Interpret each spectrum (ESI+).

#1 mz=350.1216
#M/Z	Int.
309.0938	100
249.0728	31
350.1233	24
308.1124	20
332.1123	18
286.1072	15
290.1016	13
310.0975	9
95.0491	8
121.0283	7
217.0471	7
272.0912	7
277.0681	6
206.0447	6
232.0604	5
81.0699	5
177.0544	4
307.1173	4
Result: Best ion formula, uncertain: C17H20NO7+. This scan alone may not settle the call. Some main peaks are unassigned, so the spectrum may be mixed. RT = 2.8 min

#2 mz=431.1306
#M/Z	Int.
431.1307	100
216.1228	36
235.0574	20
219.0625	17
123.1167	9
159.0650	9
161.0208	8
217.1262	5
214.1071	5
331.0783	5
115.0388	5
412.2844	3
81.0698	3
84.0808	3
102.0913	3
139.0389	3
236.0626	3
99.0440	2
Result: Best ion formula, uncertain: C20H24NaO9+. This scan alone may not settle the call. Estimated probability 0.76. RT = 2.9 min

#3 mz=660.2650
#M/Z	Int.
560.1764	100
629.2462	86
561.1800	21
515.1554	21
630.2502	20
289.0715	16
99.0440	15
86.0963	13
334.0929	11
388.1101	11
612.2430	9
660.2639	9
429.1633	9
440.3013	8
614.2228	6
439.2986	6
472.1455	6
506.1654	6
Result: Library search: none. No confident formula. Fragments with one fitting formula: 99.0440 C5H7O2+, 86.0963 C5H12N+. RT = 4.4 min

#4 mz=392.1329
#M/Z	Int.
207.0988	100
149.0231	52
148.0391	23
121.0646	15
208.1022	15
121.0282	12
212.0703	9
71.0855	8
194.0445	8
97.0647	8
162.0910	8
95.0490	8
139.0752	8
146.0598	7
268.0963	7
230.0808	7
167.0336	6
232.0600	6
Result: Fragments: 149.0231 C8H5O3+, 148.0391 C8H6NO2+. Best ion formula, uncertain: C19H22NO8+. Some main peaks are unassigned, so the spectrum may be mixed. RT = 4.7 min

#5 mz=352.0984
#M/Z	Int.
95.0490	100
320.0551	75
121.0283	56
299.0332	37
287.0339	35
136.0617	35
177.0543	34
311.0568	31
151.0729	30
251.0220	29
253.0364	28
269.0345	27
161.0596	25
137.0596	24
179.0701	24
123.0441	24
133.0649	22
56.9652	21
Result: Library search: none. No confident formula. Fragments with one fitting formula: 136.0617 C5H6N5+, 123.0441 C7H7O2+, 95.0490 C6H7O+. Often a marker: 136.0617 (protonated adenine); isomers are possible. RT = 1.9 min

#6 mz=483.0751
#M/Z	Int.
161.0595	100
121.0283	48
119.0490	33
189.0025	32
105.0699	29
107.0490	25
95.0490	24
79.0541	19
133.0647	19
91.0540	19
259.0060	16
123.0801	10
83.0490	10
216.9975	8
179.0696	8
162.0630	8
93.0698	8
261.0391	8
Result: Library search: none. Tentative formulas, best first: C14H20N4O13P+ (score 0.59, explains 100%). If right, neutral C14H19N4O13P, [M+H]+. Under C14H20N4O13P+: peaks explained: 189.0025 C6H5O7+, 133.0647 C9H9O+, 121.0283 C7H5O2+, 119.0490 C8H7O+, 105.0699 C8H9+, 79.0541 C6H7+. RT = 2.3 min

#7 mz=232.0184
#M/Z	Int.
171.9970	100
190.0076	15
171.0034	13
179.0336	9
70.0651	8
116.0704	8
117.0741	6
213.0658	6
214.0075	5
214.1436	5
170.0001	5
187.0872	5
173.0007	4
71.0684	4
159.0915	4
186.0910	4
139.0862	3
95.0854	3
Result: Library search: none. No confident formula. Losses from the precursor: C2H2O to 190.0076, C2H4O2 to 171.9970. RT = 3.1 min

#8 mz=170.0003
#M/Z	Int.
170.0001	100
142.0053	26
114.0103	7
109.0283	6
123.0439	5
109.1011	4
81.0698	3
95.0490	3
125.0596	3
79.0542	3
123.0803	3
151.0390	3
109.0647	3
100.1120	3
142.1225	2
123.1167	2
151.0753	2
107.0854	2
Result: Main product ions: 142.0053 C6H5ClNO+, 114.0103 C5H5ClN+, 109.0283 C6H5O2+. C7H5ClNO2+; most likely C7H4ClNO2 as [M+H]+. No structure assigned. Estimated probability 0.84. RT = 3.1 min.
Structure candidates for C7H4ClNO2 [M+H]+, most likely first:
  chlorzoxazone, Oc1nc2cc(Cl)ccc2o1, p=0.35
  something else, p=0.65

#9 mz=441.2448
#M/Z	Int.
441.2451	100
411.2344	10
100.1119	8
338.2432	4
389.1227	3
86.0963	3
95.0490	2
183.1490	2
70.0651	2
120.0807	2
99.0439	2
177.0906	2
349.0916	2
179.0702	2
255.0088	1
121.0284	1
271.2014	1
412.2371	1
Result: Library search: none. No confident formula. Losses from the precursor: CH2O to 411.2344. Fragments with one fitting formula: 100.1119 C6H14N+, 95.0490 C6H7O+, 86.0963 C5H12N+. Often a marker: 86.0963 (leucine or isoleucine immonium); isomers are possible. RT = 3.2 min

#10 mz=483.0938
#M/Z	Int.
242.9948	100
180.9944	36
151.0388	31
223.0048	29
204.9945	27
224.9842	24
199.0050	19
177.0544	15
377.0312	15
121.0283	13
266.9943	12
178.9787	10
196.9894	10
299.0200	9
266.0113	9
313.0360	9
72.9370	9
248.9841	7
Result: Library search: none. No confident formula. RT = 2.5 min

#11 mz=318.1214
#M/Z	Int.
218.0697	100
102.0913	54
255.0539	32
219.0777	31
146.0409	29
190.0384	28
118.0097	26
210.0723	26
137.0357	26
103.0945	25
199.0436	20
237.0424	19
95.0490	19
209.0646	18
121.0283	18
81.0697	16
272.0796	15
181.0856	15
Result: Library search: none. No confident formula. Losses from the precursor: C2H6O to 272.0796. Fragments with one fitting formula: 102.0913 C5H12NO+, 95.0490 C6H7O+, 81.0697 C6H9+. RT = 2.3 min

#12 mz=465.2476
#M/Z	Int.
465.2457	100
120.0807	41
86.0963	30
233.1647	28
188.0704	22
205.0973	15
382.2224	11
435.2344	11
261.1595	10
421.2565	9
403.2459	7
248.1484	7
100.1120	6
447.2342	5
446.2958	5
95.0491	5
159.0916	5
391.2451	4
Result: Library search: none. No confident formula. Fragments with one fitting formula: 120.0807 C8H10N+, 100.1120 C6H14N+, 86.0963 C5H12N+. Often a marker: 120.0807 (phenylalanine immonium), 86.0963 (leucine or isoleucine immonium); isomers are possible. RT = 4.0 min

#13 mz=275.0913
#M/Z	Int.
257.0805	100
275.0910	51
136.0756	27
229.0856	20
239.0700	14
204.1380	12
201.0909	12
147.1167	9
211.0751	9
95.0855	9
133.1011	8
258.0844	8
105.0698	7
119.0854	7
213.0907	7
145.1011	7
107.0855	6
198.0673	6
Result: The ion is C15H15O5+. This scan alone may not settle the call. Estimated probability 0.92. RT = 3.9 min

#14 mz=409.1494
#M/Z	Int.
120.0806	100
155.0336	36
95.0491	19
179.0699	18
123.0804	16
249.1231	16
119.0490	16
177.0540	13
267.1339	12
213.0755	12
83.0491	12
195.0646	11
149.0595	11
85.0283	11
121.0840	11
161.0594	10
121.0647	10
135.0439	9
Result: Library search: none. Tentative formulas, best first: C21H21N4O5+ (score 0.11, explains 100%). Fragments with one fitting formula: 155.0336 C7H7O4+, 120.0806 C8H10N+, 95.0491 C6H7O+. Often a marker: 120.0806 (phenylalanine immonium); isomers are possible. RT = 3.8 min

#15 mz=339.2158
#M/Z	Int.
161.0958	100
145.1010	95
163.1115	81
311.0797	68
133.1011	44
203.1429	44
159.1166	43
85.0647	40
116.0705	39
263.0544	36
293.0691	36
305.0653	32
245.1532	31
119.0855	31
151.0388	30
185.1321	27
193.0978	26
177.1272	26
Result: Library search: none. No confident formula. Fragments with one fitting formula: 163.1115 C11H15O+, 145.1010 C11H13+, 133.1011 C10H13+. RT = 3.0 min

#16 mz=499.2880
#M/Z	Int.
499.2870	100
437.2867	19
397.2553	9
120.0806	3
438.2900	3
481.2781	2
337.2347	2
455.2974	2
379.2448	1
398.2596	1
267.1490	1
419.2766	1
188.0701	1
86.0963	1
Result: Fragment formulas: 481.2781 C25H38N4NaO4+, 455.2974 C24H40N4NaO3+, 437.2867 C24H38N4NaO2+, 120.0806 C8H10N+. Best ion formula, uncertain: C25H40N4NaO5+. Estimated probability 0.61. RT = 4.1 min

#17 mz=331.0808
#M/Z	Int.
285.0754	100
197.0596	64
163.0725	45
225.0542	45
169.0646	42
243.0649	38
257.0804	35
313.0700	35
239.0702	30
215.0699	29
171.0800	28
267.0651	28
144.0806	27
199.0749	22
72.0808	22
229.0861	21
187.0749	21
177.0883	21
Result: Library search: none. No confident formula. Losses from the precursor: H2O to 313.0700, CH2O2 to 285.0754, CH2O2 + H2O to 267.0651, C2H2O3 to 257.0804. Fragments with one fitting formula: 144.0806 C10H10N+, 72.0808 C4H10N+. RT = 3.4 min

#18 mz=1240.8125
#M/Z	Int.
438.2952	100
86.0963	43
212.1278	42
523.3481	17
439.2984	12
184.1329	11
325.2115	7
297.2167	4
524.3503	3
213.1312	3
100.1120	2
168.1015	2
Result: C60H110N11O16+; most likely C30H53N5O8 as [2M+NH4]+. No structure assigned. Another ion of the same compound would help confirm this. Estimated probability 0.81. RT = 4.4 min

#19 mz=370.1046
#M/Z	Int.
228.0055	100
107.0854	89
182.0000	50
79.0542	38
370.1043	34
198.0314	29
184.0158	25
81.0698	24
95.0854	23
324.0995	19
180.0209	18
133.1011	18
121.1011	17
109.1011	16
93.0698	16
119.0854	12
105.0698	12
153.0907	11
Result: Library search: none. Tentative formulas, best first: C17H21ClNO6+ (score 0.42, explains 100%). Losses from the precursor: CH2O2 to 324.0995. Fragments with one fitting formula: 107.0854 C8H11+, 81.0698 C6H9+, 79.0542 C6H7+. RT = 4.5 min

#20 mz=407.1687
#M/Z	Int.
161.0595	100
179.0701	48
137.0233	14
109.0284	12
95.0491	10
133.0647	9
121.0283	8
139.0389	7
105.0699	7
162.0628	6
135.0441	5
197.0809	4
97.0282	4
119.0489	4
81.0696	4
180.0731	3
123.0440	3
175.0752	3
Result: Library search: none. Tentative formulas, best first: C21H27O8+ (score 0.54, explains 93%). If right, neutral C21H26O8, [M+H]+. Under C21H27O8+: assigned ions: 179.0701 C10H11O3+, 161.0595 C10H9O2+, 137.0233 C7H5O3+, 133.0647 C9H9O+, 109.0284 C6H5O2+, 95.0491 C6H7O+. RT = 2.1 min

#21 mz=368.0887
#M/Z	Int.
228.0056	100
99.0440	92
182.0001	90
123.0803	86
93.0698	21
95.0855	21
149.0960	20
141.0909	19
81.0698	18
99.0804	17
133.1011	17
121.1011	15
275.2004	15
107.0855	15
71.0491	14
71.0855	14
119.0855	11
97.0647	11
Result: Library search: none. No confident formula. Fragments with one fitting formula: 123.0803 C8H11O+, 99.0440 C5H7O2+, 93.0698 C7H9+. RT = 4.7 min

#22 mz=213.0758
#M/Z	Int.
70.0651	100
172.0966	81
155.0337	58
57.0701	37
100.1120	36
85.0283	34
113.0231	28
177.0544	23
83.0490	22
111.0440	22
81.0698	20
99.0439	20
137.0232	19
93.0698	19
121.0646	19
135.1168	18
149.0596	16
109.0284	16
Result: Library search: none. No confident formula. Losses from the precursor: 2 H2O to 177.0544, CH2O2 + H2O to 149.0596. Fragments with one fitting formula: 155.0337 C7H7O4+, 70.0651 C4H8N+, 57.0701 C4H9+. Often a marker: 70.0651 (proline immonium); isomers are possible. RT = 3.8 min

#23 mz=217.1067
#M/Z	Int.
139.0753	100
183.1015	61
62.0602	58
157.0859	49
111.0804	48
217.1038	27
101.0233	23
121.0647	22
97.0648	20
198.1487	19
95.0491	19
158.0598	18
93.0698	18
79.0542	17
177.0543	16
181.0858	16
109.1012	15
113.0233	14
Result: Peaks explained: 157.0859 C8H13O3+, 139.0753 C8H11O2+. C10H17O5+; most likely C10H16O5 as [M+H]+. No structure assigned. Estimated probability 0.81. RT = 2.8 min

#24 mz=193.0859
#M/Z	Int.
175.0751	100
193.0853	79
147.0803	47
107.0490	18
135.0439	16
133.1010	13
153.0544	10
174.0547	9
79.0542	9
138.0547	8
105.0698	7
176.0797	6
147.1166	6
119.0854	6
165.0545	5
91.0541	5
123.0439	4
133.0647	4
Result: C11H13O3+; most likely C11H12O3 as [M+H]+. No structure assigned. This scan alone may not settle the call. Estimated probability 0.89. RT = 3.8 min

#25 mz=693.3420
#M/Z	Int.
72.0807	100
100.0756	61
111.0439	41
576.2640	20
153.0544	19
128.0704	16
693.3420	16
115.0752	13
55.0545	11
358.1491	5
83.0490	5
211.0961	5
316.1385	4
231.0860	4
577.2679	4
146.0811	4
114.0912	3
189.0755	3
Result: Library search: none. Tentative formulas, best first: C31H53N2O15+ (score 0.16, explains 97%). Fragments with one fitting formula: 111.0439 C6H7O2+, 100.0756 C5H10NO+, 72.0807 C4H10N+. RT = 4.1 min

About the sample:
Organism: Alternaria
Mass spectrometer: Q Exactive
Preparation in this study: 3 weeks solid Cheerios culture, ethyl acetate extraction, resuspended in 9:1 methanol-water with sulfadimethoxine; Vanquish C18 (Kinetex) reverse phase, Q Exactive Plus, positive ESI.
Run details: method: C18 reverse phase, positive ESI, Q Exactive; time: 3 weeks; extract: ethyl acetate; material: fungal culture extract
Dataset: Chemical and Genetic Fungal Diversity
